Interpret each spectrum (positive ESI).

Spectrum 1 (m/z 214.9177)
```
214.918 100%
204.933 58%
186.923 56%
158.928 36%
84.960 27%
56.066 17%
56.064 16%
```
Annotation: Likely inorganic or metal-containing ion. RT = 3.4 min CE 23.

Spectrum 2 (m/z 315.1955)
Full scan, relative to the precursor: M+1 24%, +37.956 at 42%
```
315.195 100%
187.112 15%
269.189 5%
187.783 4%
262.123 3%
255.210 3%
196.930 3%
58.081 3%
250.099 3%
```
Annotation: Tentatively CC(C)c1ccc2c(c1)C(=O)CC1C(C)(C(=O)O)CCCC21C (C20H26O3, [M+H]+). RT = 3.4 min CE 23.
Fragment ions: 187.112 = C13H15O+ loss of C7H12O2; 269.189 = C19H25O+ loss of CH2O2; 315.195 = C20H27O3+ (precursor)
Candidates for C20H26O3 [M+H]+, with the chance of each: CC(C)c1ccc2c(c1)C(=O)CC1C(C)(C(=O)O)CCCC21C (57%); CC(C)c1ccc2c(c1)C(=O)CC1C(C)(OC=O)CCCC21C (7%); not listed (36%)

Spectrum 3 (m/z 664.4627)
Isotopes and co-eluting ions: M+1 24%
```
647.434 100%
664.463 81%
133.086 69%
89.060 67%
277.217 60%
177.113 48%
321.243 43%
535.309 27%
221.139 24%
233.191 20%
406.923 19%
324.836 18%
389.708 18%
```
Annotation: Composition C34H66NO11+; not identified further. RT = 3.4 min CE 23.
Fragment ions: 89.060 = C4H9O2+; 133.086 = C6H13O3+; 177.113 = C8H17O4+; 221.139 = C10H21O5+; 277.217 = C18H29O2+; 664.463 = C34H66NO11+ (precursor)

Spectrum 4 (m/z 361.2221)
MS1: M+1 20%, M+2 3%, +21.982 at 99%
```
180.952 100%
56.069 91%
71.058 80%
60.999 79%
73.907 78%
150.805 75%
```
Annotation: Tentative composition C18H33O7+. Another ion of the same compound would help confirm this. Some main peaks are unassigned, so the spectrum may be mixed. RT = 3.4 min CE 23.

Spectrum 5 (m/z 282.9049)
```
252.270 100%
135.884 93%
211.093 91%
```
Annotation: Tentative composition C8H5KO3PS2+. This scan alone may not settle the call. The spectrum may be mixed. RT = 3.4 min CE 23.

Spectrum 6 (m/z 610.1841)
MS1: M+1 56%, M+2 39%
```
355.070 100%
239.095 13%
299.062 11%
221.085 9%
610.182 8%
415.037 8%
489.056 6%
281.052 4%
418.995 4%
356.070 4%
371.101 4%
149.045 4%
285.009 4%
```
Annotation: Likely siloxane background ion. RT = 3.5 min CE 23.

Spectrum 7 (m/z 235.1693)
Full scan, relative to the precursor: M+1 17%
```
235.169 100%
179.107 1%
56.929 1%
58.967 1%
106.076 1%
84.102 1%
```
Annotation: Tentative composition C15H23O2+. RT = 3.5 min CE 23.

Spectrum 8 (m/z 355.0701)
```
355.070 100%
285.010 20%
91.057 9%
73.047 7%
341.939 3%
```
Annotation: Likely siloxane background ion. The spectrum may be mixed. RT = 3.5 min CE 23.

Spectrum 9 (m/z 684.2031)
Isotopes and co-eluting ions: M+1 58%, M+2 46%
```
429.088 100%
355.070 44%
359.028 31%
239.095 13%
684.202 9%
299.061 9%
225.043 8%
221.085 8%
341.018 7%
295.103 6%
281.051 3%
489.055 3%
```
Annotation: Likely siloxane background ion. RT = 3.5 min CE 23.

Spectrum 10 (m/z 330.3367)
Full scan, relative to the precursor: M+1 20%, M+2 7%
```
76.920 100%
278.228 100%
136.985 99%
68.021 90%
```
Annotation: Tentative composition C20H44NO2+. Some main peaks are unassigned, so the spectrum may be mixed. RT = 3.5 min CE 23.

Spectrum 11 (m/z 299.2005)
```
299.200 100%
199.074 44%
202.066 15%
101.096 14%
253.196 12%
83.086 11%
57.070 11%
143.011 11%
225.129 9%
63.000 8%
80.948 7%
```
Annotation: Unassigned. The spectrum may be mixed. RT = 3.5 min CE 23.

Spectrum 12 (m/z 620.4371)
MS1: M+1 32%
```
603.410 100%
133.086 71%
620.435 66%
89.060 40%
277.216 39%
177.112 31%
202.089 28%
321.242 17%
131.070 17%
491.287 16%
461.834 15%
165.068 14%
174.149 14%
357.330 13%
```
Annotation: Tentatively Igepal CA, CC(C)(C)CC(C)(C)c1ccc(OCCOCCOCCOCCOCCOCCOCCOCCOCCO)cc1 (C32H58O10, [M+NH4]+). Class: Benzene and substituted derivatives. RT = 3.5 min CE 23.
Fragment ions: 89.060 = C4H9O2+; 131.070 = C6H11O3+; 133.086 = C6H13O3+; 174.149 = C9H20NO2+; 177.112 = C8H17O4+; 277.216 = C18H29O2+; 321.242 = C20H33O3+; 603.410 = C32H59O10+ loss of NH3; 620.435 = C32H62NO10+ (precursor)
Candidates for C32H58O10 [M+NH4]+, with the chance of each: Igepal CA, CC(C)(C)CC(C)(C)c1ccc(OCCOCCOCCOCCOCCOCCOCCOCCOCCO)cc1 (67%); CCCCCCCCc1ccc(OCCOCCOCCOCCOCCOCCOCCOCCOCCO)cc1 (6%); not listed (27%)

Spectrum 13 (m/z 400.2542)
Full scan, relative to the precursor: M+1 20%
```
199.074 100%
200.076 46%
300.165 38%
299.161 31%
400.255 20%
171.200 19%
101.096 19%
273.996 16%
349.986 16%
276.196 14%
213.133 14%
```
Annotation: Composition C18H40O7P+; not identified further. The selected precursor is its M+1 isotope peak. RT = 3.5 min CE 23.

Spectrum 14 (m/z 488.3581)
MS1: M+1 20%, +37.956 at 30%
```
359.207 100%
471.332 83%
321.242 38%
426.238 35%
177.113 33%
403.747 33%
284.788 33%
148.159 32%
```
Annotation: Tentative composition C26H50NO7+. RT = 3.5 min CE 23.
Fragment ions: 359.207 = C18H31O7+ loss of C8H19N; 471.332 = C26H47O7+ loss of NH3

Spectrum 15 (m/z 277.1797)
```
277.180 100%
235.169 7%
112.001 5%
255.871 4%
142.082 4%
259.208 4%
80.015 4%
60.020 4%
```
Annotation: Tentative composition C17H25O3+. This scan alone may not settle the call. The spectrum may be mixed. RT = 3.5 min CE 23.

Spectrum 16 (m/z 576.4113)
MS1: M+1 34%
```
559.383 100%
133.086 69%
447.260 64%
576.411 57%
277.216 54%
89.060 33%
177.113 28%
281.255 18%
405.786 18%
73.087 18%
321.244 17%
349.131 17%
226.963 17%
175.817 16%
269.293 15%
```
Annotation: [M+NH4]+ of C30H54O9, probably Anapoe-X-114, CC(C)(C)CC(C)(C)c1ccc(OCCOCCOCCOCCOCCOCCOCCOCCO)cc1. RT = 3.5 min CE 23.
Fragment ions: 89.060 = C4H9O2+; 133.086 = C6H13O3+; 177.113 = C8H17O4+; 277.216 = C18H29O2+; 447.260 = C22H39O9+ loss of C8H19N; 559.383 = C30H55O9+ loss of NH3; 576.411 = C30H58NO9+ (precursor)
Candidates for C30H54O9 [M+NH4]+, with the chance of each: Anapoe-X-114, CC(C)(C)CC(C)(C)c1ccc(OCCOCCOCCOCCOCCOCCOCCOCCO)cc1 (71%); CCCCCCCCc1ccc(OCCOCCOCCOCCOCCOCCOCCOCCO)cc1 (5%); not listed (24%)

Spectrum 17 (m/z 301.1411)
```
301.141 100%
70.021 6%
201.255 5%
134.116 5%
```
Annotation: Tentative composition C16H22NaO4+. This scan alone may not settle the call. The spectrum may be mixed. RT = 3.6 min CE 23.

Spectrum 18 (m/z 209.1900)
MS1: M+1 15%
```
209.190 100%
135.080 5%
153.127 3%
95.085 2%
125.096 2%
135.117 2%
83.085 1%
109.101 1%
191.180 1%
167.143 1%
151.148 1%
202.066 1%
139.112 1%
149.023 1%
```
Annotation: Composition C14H25O+; not identified further. RT = 3.6 min CE 23.
Fragment ions: 83.085 = C6H11+ loss of C8H14O; 95.085 = C7H11+ loss of C7H14O; 109.101 = C8H13+ loss of C6H12O; 125.096 = C8H13O+ loss of C6H12; 135.117 = C10H15+ loss of C4H10O; 139.112 = C9H15O+ loss of C5H10; 151.148 = C11H19+ loss of C3H6O; 153.127 = C10H17O+ loss of C4H8; 167.143 = C11H19O+ loss of C3H6; 191.180 = C14H23+ loss of H2O; 209.190 = C14H25O+ (precursor)
Candidates, with the chance of each: 2,4,7,9-Tetramethyl-5-decyne-4,7-diol, CC(C)CC(C)(O)C#CC(C)(O)CC(C)C as [M+H-H2O]+ (30%); 1,3a,7,7,7a-pentamethyl-3,4,5,6-tetrahydro-1H-inden-2-one, CC1C(=O)CC2(C)CCCC(C)(C)C12C as [M+H]+ (6%); 2-hexyl-4,4-dimethylcyclohex-2-en-1-one, CCCCCCC1=CC(C)(C)CCC1=O as [M+H]+ (3%); 3-hexyl-5,5-dimethylcyclohex-2-en-1-one, CCCCCCC1=CC(=O)CC(C)(C)C1 as [M+H]+ (3%); not listed (58%)

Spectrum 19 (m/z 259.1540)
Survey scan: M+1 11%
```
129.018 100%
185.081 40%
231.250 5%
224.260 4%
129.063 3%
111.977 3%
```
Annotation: C13H23O5+; most likely C13H22O5 as [M+H]+. No structure assigned. This scan alone may not settle the call. RT = 3.6 min CE 23.
Fragment ions: 129.018 = C5H5O4+ loss of C8H18O; 185.081 = C9H13O4+ loss of C4H10O
Candidates for C13H22O5 [M+H]+, with the chance of each: dibutyl 3-oxopentanedioate, CCCCOC(=O)CC(=O)CC(=O)OCCCC (7%); dibutyl 2-acetylpropanedioate, CCCCOC(=O)C(C(C)=O)C(=O)OCCCC (4%); not listed (89%)

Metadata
Source: Homo sapiens
Mass spectrometer: Thermo Orbitrap Exploris 240
Study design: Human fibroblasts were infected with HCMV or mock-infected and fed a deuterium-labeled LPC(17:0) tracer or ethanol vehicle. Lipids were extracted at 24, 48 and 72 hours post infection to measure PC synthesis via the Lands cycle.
This injection: treatment: HCMV infection (TB40/E-GFP); material: cultured fibroblast cells; strain: HFF-hTERT fibroblasts; time: 72 hours post infection; chromatography: Reversed phase; Phenomenex Kinetex C18 (100 x 2.1mm,2.6um)
Data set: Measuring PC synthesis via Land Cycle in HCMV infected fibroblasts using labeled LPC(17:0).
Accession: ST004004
